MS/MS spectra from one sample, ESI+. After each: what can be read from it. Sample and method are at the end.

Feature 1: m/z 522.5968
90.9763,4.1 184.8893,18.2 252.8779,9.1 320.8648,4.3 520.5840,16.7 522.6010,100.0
Reads as inorganic or metal-containing ion. Confidence 0.80. It comes off at 535 s.

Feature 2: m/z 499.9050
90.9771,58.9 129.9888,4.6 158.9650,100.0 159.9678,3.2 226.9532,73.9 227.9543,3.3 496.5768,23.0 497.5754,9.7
Reads as inorganic or metal-containing ion. Confidence 0.80. It comes off at 672 s.

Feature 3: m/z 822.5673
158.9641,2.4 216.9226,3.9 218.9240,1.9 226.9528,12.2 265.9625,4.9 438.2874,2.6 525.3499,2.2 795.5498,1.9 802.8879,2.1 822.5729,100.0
Precursor loses HCN to 795.5498. Formula: undetermined. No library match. It comes off at 641 s.

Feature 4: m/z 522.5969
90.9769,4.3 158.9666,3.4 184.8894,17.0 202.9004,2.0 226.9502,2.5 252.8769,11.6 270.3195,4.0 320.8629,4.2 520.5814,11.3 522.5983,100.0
Reads as inorganic or metal-containing ion. Confidence 0.80. It comes off at 599 s.

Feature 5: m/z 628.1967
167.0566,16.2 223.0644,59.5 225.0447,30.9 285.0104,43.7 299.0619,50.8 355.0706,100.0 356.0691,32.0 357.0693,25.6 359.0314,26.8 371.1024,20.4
Reads as siloxane background ion. Confidence 0.95. It comes off at 538 s.

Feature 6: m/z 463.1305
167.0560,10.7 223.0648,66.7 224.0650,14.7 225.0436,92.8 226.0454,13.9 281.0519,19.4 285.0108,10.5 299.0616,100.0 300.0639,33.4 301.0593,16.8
Formula: undetermined. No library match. It comes off at 462 s.

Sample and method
Acquired on: impact
Study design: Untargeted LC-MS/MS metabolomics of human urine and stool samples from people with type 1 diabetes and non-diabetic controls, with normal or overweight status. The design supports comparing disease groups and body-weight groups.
Run details: run type: blank; method: C18 RP-UHPLC, positive mode, Bruker Maxis Impact
Study: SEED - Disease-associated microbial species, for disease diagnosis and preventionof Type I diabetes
